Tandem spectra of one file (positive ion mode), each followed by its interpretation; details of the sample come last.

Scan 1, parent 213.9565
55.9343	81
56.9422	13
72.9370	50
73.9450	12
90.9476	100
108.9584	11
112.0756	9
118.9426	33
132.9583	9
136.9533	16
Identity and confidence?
Likely inorganic or metal-containing ion. (p = 0.80). tR 0.6 min.

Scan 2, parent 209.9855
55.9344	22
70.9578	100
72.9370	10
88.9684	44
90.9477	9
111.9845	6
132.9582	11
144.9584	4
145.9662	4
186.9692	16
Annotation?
Likely inorganic or metal-containing ion. (p = 0.80). tR 0.6 min.

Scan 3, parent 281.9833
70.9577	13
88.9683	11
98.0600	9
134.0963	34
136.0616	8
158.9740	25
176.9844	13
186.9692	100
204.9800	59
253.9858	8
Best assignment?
Likely inorganic or metal-containing ion. (p = 0.80). tR 0.6 min.

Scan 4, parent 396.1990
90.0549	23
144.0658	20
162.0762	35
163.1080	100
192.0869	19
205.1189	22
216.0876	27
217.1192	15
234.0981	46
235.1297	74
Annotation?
Fragments with one fitting formula: 163.1080 C6H15N2O3+, 144.0658 C6H10NO3+, 90.0549 C3H8NO2+. Formula candidates: C15H30N3O9+, score 0.48. tR 0.7 min.

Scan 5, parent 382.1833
102.0549	9	C4H8NO2+
115.0390	8	C5H7O3+
142.0499	8	C6H8NO3+
144.0656	14	C6H10NO3+
162.0762	30	C6H12NO4+
163.1079	41	C6H15N2O3+
202.0711	8	C8H12NO5+
203.1028	16	C8H15N2O4+
220.0820	11	C8H14NO6+
221.1135	100	C8H17N2O5+
Annotation?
Ion formula probably C14H28N3O9+. (p = 0.65). tR 0.7 min.

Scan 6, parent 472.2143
126.0546	7	C6H8NO2+
144.0656	23	C6H10NO3+
148.0605	6	C5H10NO4+
162.0760	15	C6H12NO4+
163.1080	100	C6H15N2O3+
166.0713	14	C5H12NO5+
274.0929	9
292.1042	17	C11H18NO8+
310.1152	15	C14H18N2O6+•
311.1450	7	C11H23N2O8+
What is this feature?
Ion formula probably C17H34N3O12+. Another ion of the same compound would help confirm this. (p = 0.88). tR 0.7 min.

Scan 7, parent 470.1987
106.0498	47	C3H8NO3+
127.0390	23	C6H7O3+
144.0656	18	C6H10NO3+
163.1079	15	C6H15N2O3+
214.0717	19	C9H12NO5+
221.1141	100	C8H17N2O5+
232.0824	74	C9H14NO6+
250.0934	42	C9H16NO7+
251.1246	22	C9H19N2O6+
309.1306	15	C11H21N2O8+
Which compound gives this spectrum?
Ion formula probably C17H32N3O12+. (p = 0.72). tR 0.7 min.

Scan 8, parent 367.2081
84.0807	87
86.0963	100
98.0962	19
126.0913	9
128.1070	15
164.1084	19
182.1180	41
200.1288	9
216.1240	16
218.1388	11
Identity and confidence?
Formula candidates: C15H31N2O8+, score 0.68. If right, neutral C15H30N2O8, [M+H]+. If C15H31N2O8+: fragment formulas: 218.1388 C10H20NO4+, 216.1240 C10H18NO4+, 200.1288 C10H18NO3+, 182.1180 C10H16NO2+, 128.1070 C7H14NO+, 126.0913 C7H12NO+, 98.0962 C6H12N+, 86.0963 C5H12N+, 84.0807 C5H10N+. tR 0.7 min.

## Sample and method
Species: Burkholderia
Instrument: Orbitrap ID-X
Study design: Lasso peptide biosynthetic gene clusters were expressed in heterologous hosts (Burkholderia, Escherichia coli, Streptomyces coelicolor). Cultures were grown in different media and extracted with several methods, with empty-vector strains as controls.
Method: Orbitrap ID-X LC-MS/MS
Extract: butanol
Medium: M20
Study: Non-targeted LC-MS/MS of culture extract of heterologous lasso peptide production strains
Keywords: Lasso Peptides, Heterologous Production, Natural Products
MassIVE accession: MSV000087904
